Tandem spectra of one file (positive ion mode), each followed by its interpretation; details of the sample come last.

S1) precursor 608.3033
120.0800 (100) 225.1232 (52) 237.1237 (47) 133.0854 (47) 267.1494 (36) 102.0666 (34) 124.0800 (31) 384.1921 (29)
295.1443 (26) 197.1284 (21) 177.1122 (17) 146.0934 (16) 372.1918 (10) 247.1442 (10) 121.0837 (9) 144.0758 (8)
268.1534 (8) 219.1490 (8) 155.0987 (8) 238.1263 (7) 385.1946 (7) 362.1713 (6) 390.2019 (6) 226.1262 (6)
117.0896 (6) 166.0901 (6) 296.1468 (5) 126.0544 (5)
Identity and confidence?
Best ion formula, uncertain: C32H42N5O7+. Retention time: 479 s.
Assigned peaks: m/z 267.1494 C17H19N2O+ | m/z 225.1232 C11H17N2O3+ | m/z 219.1490 C13H19N2O+ | m/z 197.1284 C10H17N2O2+ | m/z 144.0758 C5H10N3O2+ | m/z 126.0544 C6H8NO2+ | m/z 120.0800 C8H10N+ | m/z 117.0896 C6H13O2+ | m/z 102.0666 C3H8N3O+
Candidates for C32H41N5O7 [M+H]+, with the chance of each: 0.08 CCC(C)C(NC(=O)C1CCC(=O)N1)C(=O)NC(Cc1ccccc1)C(=O)NC(Cc1ccccc1)C(=O)NC(C)C(=O)O (in silico) | 0.03 CC(C)CC1NC(=O)C(CC(=O)O)NC(=O)C(Cc2ccccc2)NC(=O)C(Cc2ccccc2)NC(=O)C(C)(C)NC1=O | 0.89 something else

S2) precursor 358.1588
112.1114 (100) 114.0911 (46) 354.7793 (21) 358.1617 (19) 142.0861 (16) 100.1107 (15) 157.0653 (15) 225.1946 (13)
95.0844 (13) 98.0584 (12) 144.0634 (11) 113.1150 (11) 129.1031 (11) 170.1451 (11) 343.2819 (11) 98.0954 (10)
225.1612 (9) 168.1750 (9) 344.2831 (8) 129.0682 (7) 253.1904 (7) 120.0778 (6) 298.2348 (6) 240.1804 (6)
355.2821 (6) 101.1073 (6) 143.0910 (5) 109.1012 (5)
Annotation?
Fragments with one fitting formula: 168.1750 C11H22N+, 129.1031 C6H13N2O+, 112.1114 C7H14N+, 109.1012 C8H13+, 101.1073 C5H13N2+, 100.1107 C6H14N+, 98.0954 C6H12N+. Retention time: 489 s.

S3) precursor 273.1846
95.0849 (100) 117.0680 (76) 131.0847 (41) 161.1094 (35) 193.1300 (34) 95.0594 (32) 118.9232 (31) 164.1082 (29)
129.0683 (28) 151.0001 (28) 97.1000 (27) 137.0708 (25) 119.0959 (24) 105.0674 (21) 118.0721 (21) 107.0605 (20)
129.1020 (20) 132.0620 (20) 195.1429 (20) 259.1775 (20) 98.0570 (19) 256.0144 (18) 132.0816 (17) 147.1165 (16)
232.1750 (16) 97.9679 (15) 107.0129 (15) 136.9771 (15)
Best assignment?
Fragments with one fitting formula: 97.1000 C7H13+. Retention time: 493 s.

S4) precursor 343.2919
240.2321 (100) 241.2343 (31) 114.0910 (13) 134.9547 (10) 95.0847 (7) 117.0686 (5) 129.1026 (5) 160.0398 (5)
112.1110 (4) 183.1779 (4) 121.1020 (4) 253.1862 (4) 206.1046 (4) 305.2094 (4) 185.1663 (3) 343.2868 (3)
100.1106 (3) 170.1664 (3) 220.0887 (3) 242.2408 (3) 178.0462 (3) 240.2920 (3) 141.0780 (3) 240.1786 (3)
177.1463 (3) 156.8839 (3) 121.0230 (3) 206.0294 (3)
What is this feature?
Best ion formula, uncertain: C19H39N2O3+. Likely class: Carboxylic acids and derivatives. Retention time: 497 s.
Assigned peaks: m/z 240.2321 C15H30NO+ (loss of C4H9NO2) | m/z 129.1026 C6H13N2O+ | m/z 121.1020 C9H13+ | m/z 117.0686 C9H9+ | m/z 114.0910 C6H12NO+ | m/z 112.1110 C7H14N+ | m/z 95.0847 C7H11+

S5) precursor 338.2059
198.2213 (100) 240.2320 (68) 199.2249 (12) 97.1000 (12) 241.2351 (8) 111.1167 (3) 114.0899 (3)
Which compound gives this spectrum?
Neutral losses: H3PO4 to 240.2320. Fragments with one fitting formula: 97.1000 C7H13+. Retention time: 505 s.

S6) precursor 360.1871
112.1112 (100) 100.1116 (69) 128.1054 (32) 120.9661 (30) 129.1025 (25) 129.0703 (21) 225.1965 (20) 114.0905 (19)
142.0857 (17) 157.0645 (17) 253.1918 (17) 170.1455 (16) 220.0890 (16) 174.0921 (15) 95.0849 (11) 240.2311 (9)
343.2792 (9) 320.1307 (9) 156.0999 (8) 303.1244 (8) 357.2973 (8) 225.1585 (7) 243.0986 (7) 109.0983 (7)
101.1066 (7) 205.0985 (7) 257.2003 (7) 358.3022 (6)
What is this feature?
Fragments with one fitting formula: 112.1112 C7H14N+, 101.1066 C5H13N2+, 100.1116 C6H14N+. Retention time: 508 s.

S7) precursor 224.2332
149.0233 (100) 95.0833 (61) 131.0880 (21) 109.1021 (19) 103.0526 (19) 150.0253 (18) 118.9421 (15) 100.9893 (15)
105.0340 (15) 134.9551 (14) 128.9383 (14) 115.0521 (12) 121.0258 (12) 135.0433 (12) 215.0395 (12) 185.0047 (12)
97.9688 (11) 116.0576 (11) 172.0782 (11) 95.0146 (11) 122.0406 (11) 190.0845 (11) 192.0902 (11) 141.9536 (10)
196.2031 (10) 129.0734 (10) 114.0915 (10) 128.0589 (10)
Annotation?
Neutral losses: C2H4 to 196.2031. Retention time: 510 s.

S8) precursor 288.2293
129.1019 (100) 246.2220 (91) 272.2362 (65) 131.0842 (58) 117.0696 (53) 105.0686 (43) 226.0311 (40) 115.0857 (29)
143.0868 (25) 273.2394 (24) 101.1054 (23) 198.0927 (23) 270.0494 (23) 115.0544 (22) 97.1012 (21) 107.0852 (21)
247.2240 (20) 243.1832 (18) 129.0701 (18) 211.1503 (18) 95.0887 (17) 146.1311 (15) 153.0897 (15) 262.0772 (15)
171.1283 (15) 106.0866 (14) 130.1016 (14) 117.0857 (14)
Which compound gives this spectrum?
Fragments with one fitting formula: 115.0857 C5H11N2O+, 106.0866 C4H12NO2+, 101.1054 C5H13N2+, 97.1012 C7H13+. Retention time: 510 s.

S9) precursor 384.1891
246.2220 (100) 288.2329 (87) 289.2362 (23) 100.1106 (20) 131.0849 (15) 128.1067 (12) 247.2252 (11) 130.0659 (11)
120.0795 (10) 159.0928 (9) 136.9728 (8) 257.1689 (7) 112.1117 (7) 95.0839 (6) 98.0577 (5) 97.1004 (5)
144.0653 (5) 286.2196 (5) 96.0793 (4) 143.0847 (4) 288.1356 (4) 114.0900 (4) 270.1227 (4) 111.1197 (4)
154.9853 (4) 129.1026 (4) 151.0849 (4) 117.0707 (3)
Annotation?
Fragments with one fitting formula: 112.1117 C7H14N+, 100.1106 C6H14N+, 97.1004 C7H13+. Retention time: 513 s.

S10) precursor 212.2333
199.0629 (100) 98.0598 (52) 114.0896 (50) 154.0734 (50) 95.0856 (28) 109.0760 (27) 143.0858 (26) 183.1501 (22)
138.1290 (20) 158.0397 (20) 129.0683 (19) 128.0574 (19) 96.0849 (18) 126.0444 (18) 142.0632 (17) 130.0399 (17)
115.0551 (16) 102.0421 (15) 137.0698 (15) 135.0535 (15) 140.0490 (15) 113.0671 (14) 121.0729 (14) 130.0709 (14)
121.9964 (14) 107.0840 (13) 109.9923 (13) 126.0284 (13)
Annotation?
Unknown. Retention time: 514 s.

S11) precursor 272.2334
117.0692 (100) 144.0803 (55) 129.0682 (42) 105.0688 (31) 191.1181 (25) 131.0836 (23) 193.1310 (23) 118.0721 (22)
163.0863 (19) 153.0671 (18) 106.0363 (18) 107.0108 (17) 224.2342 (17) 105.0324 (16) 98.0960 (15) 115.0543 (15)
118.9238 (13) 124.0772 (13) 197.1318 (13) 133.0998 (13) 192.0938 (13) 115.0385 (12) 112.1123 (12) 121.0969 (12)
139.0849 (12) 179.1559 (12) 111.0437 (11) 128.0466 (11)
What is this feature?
Best ion formula, uncertain: C19H30N+. This ion alone may not settle the call. Some main peaks are unassigned, so the spectrum may be mixed. Retention time: 521 s.

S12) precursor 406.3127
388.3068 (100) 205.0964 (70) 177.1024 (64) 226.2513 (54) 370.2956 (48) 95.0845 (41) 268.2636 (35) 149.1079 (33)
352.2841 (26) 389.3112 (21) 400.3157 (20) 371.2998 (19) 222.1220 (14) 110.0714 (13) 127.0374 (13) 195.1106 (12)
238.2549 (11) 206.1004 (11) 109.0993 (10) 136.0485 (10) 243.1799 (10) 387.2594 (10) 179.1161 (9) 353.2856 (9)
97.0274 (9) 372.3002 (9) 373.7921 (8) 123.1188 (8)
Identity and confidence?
Neutral losses: 3 H2O to 352.2841, C6H12O6 to 226.2513. Retention time: 527 s.

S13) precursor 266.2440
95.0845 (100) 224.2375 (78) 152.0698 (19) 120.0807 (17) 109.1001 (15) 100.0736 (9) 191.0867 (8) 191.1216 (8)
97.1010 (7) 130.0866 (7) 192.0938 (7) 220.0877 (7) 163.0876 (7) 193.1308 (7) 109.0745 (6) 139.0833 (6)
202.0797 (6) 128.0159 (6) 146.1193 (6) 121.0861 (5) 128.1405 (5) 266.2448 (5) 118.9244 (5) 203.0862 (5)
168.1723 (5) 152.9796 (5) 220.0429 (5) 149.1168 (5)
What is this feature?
Candidate ion formulas, none certain: C17H32NO+ (score 0.38, explains 50%). Retention time: 534 s.

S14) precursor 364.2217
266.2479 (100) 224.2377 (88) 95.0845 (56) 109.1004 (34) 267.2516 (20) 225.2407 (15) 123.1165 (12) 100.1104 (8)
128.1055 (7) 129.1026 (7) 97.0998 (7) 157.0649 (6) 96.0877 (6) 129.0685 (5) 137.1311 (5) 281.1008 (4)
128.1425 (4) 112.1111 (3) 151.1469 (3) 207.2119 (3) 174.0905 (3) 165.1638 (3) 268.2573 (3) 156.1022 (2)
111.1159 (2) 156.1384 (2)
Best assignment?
Neutral losses: H3PO4 to 266.2479. Fragments with one fitting formula: 100.1104 C6H14N+, 97.0998 C7H13+. Retention time: 536 s.

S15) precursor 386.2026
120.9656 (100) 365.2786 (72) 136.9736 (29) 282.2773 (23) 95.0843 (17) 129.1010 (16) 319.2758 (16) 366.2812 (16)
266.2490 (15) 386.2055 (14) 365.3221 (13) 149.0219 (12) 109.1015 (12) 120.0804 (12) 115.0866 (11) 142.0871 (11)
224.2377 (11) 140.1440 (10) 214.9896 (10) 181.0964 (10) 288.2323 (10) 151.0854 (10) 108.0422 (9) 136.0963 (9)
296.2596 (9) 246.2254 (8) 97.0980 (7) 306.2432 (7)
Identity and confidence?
Fragments with one fitting formula: 142.0871 C7H12NO2+, 140.1440 C9H18N+, 115.0866 C5H11N2O+, 109.1015 C8H13+. Retention time: 537 s.

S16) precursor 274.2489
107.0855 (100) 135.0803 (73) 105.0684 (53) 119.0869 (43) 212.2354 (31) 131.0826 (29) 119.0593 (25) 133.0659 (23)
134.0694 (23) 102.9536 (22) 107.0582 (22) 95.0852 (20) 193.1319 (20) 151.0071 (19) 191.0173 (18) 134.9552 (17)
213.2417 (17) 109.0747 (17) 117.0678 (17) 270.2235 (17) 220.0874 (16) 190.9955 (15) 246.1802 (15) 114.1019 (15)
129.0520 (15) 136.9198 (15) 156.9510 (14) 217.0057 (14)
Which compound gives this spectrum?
Best ion formula, uncertain: C19H32N+. This ion alone may not settle the call. Some main peaks are unassigned, so the spectrum may be mixed. Retention time: 543 s.

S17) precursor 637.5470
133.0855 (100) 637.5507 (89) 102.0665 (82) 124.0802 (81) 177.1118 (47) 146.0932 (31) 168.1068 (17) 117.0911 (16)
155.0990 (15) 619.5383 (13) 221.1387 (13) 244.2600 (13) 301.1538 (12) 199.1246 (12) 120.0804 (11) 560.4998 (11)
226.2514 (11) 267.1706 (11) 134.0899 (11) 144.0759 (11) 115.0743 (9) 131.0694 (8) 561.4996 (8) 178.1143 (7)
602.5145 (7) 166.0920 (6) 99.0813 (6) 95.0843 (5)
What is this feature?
Best ion formula, uncertain: C38H73N2O5+. Retention time: 548 s.
Assigned peaks: m/z 637.5507 C38H73N2O5+ precursor | m/z 619.5383 C38H71N2O4+ (loss of H2O) | m/z 602.5145 C38H68NO4+ (loss of H2O + NH3) | m/z 561.4996 C35H65N2O3+ (loss of C3H8O2) | m/z 560.4998 C36H66NO3+ (loss of C2H7NO2) | m/z 244.2600 C15H34NO+ | m/z 226.2514 C15H32N+ | m/z 131.0694 C6H11O3+ | m/z 120.0804 C8H10N+ | m/z 117.0911 C6H13O2+ | m/z 115.0743 C6H11O2+ | m/z 99.0813 C6H11O+ | m/z 95.0843 C7H11+

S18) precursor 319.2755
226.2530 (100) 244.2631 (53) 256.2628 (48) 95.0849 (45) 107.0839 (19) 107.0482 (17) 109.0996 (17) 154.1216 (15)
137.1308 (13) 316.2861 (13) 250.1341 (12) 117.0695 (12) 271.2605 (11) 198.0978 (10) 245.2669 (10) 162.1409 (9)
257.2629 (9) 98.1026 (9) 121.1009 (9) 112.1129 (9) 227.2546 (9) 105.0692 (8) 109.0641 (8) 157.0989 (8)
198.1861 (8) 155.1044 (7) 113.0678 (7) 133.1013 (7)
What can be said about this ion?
Fragments with one fitting formula: 112.1129 C7H14N+. Candidate ion formulas, none certain: C20H35N2O+ (score 0.08, explains 74%). Retention time: 548 s.

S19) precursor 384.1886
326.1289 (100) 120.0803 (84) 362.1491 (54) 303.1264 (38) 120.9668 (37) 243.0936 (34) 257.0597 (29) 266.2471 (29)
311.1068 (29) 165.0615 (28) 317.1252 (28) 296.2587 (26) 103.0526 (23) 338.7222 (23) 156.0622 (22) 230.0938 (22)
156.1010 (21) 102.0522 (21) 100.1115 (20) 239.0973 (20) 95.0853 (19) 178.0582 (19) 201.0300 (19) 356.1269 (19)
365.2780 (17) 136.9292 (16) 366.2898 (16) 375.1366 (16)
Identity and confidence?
Fragments with one fitting formula: 100.1115 C6H14N+. Retention time: 550 s.

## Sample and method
Organism: Photorhabdus or Xenorhabdus
Mass spectrometer: impact
Study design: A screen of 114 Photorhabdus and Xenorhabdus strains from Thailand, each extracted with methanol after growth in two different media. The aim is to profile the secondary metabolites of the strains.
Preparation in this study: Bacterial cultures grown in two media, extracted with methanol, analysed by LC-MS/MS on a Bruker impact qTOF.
Method: Bruker impact qTOF LC-MS/MS
Extract: methanol
Material: bacterial culture extract
Data set: PhotoXeno Thai screen
Keywords: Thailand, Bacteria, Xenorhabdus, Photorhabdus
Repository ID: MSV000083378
